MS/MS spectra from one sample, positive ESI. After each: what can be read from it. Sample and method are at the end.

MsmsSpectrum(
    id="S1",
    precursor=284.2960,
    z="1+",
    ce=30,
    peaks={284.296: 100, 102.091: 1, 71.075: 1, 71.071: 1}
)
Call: Best ion formula, uncertain: C18H38NO+. Observed at 190 s.

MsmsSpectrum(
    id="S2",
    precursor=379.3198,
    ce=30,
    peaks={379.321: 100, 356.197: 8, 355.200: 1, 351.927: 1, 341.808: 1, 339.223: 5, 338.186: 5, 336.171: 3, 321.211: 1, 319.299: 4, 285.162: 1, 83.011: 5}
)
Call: Best ion formula, uncertain: C22H44NaO3+. The spectrum may be mixed. Observed at 198 s.

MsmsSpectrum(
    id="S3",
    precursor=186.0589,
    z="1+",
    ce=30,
    peaks={186.059: (100, "precursor"), 168.048: (2, "C8H10NOS+ (loss of H2O)"), 106.066: (6, "C7H8N+ (loss of CH4O2S)"), 102.970: 1, 93.058: (1, "C6H7N+•"), 84.960: 2}
)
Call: Best ion formula, uncertain: C8H12NO2S+. Observed at 197 s.

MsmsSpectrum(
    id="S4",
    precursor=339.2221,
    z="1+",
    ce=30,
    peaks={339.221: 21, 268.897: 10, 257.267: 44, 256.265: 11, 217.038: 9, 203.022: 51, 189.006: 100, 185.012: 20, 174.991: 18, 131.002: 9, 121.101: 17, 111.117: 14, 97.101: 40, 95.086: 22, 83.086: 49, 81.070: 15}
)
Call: Fragments with one fitting formula: 121.101 C9H13+, 111.117 C8H15+, 97.101 C7H13+, 95.086 C7H11+, 83.086 C6H11+, 81.070 C6H9+. Observed at 198 s.

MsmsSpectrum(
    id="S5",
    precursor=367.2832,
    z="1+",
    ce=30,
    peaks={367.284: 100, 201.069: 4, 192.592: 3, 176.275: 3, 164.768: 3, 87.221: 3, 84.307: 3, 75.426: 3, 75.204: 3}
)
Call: Ion formula C20H40NaO4+; adduct and structure open. This ion alone may not settle the call. Observed at 188 s.

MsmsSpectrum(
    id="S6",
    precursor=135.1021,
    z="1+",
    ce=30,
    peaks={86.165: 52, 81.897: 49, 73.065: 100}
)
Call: Ion formula C6H15O3+; adduct and structure open. This scan alone may not settle the call. Much of the strong signal is not assigned to this ion. Observed at 204 s.

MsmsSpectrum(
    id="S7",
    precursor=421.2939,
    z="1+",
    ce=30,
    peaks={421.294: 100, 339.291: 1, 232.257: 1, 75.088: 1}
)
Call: Ion formula C23H42NaO5+; adduct and structure open. This ion alone may not settle the call. Observed at 193 s.

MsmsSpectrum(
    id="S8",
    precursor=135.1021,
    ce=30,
    peaks={119.727: 49, 73.065: (100, "C4H9O+ (loss of C2H6O2)"), 71.005: 48}
)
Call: C6H15O3+; most likely C6H14O3 as [M+H]+. No structure assigned. This scan alone may not settle the call. Observed at 202 s.
Structure candidates for C6H14O3 [M+H]+, most likely first: 0.24 2-(2-Ethoxyethoxy)ethanol, CCOCCOCCO; 0.76 none of these

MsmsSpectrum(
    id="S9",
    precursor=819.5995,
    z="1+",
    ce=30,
    peaks={421.294: (100, "C23H42NaO5+"), 196.971: 2}
)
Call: Best ion formula, uncertain: C46H84NaO10+. Observed at 194 s.

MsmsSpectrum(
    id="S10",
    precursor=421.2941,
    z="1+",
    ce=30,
    peaks={421.294: (100, "precursor"), 339.289: (1, "C19H40NaO3+ (loss of C4H2O2)"), 80.948: 1}
)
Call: Best ion formula, uncertain: C23H42NaO5+. Observed at 190 s.

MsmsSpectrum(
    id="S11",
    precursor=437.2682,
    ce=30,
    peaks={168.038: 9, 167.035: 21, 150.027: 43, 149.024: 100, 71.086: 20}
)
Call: Ion formula C23H42KO5+; adduct and structure open. This ion alone may not settle the call. The spectrum may be mixed. Observed at 195 s.

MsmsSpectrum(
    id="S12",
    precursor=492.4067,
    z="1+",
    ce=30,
    peaks={102.128: (100, "C6H16N+"), 85.102: (9, "C6H13+")}
)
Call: Best ion formula, uncertain: C30H54NO4+. Observed at 205 s.

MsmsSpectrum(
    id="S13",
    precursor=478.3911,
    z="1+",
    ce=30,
    peaks={88.112: (100, "C5H14N+"), 71.086: 4}
)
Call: Best ion formula, uncertain: C29H52NO4+. Observed at 202 s.

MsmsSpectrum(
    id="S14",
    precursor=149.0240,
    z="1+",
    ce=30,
    peaks={149.024: (100, "precursor"), 121.029: (26, "C7H5O2+ (loss of CO)"), 105.033: (5, "C7H5O+ (loss of CO2)"), 79.202: 3, 76.701: 3}
)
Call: Ion formula C8H5O3+; adduct and structure open. Possibly formed in the source. Observed at 189 s.

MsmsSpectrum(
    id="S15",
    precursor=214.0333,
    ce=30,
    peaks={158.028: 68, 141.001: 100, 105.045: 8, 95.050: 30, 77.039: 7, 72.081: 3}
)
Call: Unassigned. The spectrum may be mixed. Observed at 203 s.

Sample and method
Organism: Homo sapiens
Mass spectrometer: Thermo Q Exactive Plus Orbitrap
Study design: Jejunal lumen fluid was sampled from one human subject at about 30 minute intervals over 8 hours. Metabolite profiles across time give insight into gastrointestinal function, with diet and acetaminophen intake recorded.
This injection: method: CSH, positive mode; material: jejunum lumen supernatant; time: time point 10; factor: Time point 10
Data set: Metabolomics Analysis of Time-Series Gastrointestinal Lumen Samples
